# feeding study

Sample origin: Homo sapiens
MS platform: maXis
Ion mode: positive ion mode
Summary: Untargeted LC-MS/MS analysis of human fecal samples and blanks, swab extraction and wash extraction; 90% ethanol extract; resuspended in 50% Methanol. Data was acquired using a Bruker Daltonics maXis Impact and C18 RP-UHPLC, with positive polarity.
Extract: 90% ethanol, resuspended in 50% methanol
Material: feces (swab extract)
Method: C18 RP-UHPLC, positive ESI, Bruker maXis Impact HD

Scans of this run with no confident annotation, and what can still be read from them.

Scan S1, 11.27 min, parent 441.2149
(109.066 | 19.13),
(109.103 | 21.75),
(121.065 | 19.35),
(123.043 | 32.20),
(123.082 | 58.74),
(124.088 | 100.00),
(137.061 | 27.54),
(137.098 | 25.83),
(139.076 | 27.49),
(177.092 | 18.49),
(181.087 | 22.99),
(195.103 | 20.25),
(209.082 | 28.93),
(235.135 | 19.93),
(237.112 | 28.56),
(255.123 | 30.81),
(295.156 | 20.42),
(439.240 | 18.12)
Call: Precursor loses C6H10O4 to 295.156. Small ions: 109.066 C7H9O+. No confident formula. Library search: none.

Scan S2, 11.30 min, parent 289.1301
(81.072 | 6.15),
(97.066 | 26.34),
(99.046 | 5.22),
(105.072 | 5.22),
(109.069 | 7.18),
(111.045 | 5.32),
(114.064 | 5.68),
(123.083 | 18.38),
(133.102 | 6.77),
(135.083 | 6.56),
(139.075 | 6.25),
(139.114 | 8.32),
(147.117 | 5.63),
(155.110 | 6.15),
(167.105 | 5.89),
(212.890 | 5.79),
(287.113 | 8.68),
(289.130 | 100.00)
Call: Small ions: 133.102 C10H13+, 111.045 C6H7O2+, 97.066 C6H9O+. No confident formula. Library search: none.

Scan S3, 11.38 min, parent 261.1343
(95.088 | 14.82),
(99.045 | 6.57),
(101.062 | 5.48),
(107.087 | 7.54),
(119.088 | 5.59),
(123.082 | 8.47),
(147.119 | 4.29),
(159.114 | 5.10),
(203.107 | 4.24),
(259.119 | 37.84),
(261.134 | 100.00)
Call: Small ions: 123.082 C8H11O+, 107.087 C8H11+, 99.045 C5H7O2+. No confident formula. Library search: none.

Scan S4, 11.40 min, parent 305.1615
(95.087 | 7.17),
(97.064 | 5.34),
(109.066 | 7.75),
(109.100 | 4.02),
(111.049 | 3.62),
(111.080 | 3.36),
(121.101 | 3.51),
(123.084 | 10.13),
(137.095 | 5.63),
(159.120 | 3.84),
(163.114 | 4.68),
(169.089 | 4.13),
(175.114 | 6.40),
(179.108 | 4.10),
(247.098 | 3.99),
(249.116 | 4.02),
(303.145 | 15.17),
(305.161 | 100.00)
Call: Small ions: 109.066 C7H9O+. No confident formula. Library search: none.

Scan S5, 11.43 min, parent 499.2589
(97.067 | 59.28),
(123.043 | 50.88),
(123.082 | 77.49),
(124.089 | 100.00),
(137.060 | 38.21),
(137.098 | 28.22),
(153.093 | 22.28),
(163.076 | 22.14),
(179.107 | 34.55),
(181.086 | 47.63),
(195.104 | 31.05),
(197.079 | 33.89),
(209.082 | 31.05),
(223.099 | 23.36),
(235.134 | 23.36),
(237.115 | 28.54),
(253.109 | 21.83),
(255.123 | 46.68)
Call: Small ions: 123.082 C8H11O+. No confident formula. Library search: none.

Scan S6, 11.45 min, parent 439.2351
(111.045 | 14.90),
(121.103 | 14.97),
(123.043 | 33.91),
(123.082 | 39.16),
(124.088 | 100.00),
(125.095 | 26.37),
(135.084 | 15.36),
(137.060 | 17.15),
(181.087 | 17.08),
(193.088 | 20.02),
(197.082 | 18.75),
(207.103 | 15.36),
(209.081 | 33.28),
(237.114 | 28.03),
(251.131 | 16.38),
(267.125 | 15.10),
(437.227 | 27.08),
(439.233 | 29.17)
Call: Small ions: 121.103 C9H13+. No confident formula. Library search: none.

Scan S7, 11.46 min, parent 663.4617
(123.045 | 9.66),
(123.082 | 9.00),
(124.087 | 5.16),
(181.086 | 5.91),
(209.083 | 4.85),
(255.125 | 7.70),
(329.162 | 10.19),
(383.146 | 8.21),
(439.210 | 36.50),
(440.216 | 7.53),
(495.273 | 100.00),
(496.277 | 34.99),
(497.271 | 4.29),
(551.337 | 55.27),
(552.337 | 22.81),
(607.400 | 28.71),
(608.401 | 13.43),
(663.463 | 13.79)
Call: Precursor loses C4H8 to 607.400. Likely Tris(2,4-di-tert-butylphenyl)phosphate, CC(C)(C)c1ccc(OP(=O)(Oc2ccc(C(C)(C)C)cc2C(C)(C)C)Oc2ccc(C(C)(C)C)cc2C(C)(C)C)c(C(C)(C)C)c1 (C42H63O4P, [M+H]+). Much of the strong signal is not assigned to this ion.

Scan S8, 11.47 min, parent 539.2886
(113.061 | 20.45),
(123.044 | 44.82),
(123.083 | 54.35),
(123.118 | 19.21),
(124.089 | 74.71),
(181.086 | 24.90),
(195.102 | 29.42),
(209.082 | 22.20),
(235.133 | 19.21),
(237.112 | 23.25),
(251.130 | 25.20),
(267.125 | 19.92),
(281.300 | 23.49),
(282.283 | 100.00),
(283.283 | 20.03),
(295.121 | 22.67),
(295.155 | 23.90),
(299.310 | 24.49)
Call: Small ions: 123.118 C9H15+. No confident formula. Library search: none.

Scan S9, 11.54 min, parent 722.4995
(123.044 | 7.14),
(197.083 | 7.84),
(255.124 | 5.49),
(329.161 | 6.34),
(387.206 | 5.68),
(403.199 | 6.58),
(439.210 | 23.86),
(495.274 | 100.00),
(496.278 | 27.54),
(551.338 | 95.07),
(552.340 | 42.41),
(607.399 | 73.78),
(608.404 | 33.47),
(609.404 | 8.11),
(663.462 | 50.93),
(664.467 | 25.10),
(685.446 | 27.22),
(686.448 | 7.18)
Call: Candidate ion formulas, none certain: C37H73NO10P+ (score 0.17, explains 94%). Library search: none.

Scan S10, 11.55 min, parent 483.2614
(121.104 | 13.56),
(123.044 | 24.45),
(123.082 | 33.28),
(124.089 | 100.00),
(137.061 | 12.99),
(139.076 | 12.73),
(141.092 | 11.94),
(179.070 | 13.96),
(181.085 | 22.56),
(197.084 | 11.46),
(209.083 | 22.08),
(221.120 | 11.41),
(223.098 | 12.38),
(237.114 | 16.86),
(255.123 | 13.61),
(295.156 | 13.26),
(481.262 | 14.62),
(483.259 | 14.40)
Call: Small ions: 141.092 C8H13O2+. No confident formula. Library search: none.

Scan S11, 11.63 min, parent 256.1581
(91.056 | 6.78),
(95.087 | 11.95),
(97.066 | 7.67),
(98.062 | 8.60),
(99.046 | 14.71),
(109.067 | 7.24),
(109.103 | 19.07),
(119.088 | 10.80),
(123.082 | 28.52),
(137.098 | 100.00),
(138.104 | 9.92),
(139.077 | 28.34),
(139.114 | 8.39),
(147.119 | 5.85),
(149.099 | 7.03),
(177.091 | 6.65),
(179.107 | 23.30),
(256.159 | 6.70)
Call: Small ions: 99.046 C5H7O2+, 95.087 C7H11+, 91.056 C7H7+. No confident formula. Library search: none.

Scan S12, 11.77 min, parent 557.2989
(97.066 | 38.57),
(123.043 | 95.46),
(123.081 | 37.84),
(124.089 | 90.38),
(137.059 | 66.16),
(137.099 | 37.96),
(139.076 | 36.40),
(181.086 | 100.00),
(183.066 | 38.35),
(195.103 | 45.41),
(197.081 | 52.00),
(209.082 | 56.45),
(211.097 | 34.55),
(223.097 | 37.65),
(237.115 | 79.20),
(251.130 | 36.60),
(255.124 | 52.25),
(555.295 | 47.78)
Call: Small ions: 97.066 C6H9O+. No confident formula. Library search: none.

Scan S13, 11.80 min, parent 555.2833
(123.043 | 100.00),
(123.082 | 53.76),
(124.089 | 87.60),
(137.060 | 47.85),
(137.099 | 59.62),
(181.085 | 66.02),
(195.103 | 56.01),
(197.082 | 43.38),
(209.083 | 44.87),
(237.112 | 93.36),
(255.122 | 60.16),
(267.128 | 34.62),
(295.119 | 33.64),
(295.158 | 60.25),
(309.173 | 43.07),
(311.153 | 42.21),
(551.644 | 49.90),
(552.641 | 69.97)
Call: Candidate ion formulas, none certain: C25H47O11S+ (score 0.20, explains 79%). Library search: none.

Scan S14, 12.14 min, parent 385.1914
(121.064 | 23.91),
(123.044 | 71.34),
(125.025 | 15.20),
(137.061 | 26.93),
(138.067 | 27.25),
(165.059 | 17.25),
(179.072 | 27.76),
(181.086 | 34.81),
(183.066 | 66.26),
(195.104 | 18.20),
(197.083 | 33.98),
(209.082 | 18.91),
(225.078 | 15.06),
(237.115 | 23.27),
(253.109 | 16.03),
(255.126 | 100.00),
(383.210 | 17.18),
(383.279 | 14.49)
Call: Small ions: 125.025 C6H5O3+. No confident formula. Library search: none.

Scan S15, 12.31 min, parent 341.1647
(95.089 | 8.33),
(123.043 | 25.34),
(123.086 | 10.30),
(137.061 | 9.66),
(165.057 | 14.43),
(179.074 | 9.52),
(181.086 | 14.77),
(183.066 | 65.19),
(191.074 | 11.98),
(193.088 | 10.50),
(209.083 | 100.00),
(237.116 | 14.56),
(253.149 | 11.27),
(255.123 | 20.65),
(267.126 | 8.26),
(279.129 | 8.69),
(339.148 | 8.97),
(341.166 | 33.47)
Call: Candidate ion formulas, none certain: C14H29O7S+ (score 0.09, explains 85%). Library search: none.

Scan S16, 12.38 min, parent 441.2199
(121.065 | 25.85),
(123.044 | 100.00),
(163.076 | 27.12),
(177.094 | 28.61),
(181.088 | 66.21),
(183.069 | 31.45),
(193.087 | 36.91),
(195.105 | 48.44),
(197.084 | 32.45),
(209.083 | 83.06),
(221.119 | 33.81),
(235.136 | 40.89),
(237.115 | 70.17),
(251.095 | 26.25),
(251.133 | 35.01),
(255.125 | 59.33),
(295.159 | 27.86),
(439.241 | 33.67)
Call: Candidate ion formulas, none certain: C25H33N2O3S+ (score 0.12, explains 95%). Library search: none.

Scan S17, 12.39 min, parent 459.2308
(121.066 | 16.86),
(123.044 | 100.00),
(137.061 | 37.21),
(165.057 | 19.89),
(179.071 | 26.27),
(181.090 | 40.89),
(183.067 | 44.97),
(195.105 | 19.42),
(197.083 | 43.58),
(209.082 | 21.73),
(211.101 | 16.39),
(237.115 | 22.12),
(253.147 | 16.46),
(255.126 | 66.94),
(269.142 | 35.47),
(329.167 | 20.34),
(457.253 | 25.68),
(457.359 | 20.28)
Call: Small ions: 121.066 C8H9O+. Candidate ion formulas, none certain: C25H35N2O4S+ (score 0.12, explains 91%). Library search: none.

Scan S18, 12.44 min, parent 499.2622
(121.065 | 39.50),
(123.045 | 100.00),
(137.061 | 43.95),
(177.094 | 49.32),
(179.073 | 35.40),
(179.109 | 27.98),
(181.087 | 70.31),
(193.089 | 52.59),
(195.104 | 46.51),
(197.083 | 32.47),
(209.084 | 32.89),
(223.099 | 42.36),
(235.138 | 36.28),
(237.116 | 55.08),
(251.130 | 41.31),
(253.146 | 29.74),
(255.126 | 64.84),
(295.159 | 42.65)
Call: Candidate ion formulas, none certain: C28H39N2O4S+ (score 0.10, explains 96%). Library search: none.

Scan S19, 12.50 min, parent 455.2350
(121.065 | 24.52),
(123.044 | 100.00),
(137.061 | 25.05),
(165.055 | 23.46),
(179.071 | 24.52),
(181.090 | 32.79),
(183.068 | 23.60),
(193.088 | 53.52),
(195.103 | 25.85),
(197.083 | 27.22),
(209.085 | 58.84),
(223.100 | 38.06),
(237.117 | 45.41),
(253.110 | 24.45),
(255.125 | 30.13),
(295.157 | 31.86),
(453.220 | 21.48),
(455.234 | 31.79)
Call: Candidate ion formulas, none certain: C29H31N2O3+ (score 0.09, explains 100%). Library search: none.

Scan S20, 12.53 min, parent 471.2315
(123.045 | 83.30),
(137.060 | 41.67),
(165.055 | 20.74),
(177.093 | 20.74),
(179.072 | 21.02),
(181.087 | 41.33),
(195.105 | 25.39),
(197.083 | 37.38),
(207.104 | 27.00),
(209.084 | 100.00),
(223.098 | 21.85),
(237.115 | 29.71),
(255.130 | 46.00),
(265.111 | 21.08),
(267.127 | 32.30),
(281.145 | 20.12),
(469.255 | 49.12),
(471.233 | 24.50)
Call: No confident formula. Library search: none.

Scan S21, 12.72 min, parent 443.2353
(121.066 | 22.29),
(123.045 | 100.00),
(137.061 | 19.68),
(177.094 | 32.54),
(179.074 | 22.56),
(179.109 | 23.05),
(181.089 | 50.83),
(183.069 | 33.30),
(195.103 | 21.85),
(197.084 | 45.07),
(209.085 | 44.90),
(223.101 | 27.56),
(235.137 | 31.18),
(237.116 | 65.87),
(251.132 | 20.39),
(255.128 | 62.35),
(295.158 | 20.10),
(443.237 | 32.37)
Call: Candidate ion formulas, none certain: C25H35N2O3S+ (score 0.12, explains 96%). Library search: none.

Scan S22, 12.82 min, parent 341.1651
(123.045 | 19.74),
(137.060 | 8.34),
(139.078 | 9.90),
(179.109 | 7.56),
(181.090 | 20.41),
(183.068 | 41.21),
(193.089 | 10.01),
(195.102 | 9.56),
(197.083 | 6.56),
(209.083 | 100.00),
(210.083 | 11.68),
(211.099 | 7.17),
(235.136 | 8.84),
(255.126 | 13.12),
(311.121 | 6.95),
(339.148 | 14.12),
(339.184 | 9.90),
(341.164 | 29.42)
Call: Candidate ion formulas, none certain: C15H25N4O3S+ (score 0.14, explains 88%). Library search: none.

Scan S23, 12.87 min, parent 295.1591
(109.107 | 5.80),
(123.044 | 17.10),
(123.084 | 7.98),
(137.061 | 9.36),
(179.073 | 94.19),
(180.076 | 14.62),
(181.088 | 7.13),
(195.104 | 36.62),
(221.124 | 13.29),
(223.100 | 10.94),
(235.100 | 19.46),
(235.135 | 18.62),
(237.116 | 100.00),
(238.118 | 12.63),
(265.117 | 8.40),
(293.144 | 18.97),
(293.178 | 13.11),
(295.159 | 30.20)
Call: Candidate ion formulas, none certain: C13H27O5S+ (score 0.09, explains 67%). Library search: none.

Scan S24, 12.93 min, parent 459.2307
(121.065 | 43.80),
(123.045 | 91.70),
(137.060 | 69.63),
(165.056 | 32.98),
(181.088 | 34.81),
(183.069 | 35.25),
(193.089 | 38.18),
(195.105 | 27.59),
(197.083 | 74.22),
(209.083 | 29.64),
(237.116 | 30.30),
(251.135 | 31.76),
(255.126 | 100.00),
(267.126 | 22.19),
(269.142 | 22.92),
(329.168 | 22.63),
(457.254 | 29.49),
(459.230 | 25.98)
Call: Small ions: 123.045 C7H7O2+. Candidate ion formulas, none certain: C25H35N2O4S+ (score 0.10, explains 92%). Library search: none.

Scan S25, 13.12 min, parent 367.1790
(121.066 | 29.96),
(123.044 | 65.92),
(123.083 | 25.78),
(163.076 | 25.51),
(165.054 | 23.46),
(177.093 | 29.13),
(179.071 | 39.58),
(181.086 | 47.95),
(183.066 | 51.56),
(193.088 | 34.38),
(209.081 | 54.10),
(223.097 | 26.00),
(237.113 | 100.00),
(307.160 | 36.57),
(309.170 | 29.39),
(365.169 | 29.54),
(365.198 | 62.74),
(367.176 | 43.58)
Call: Precursor loses C2H4O2 to 307.160. Small ions: 121.066 C8H9O+. No confident formula. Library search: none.
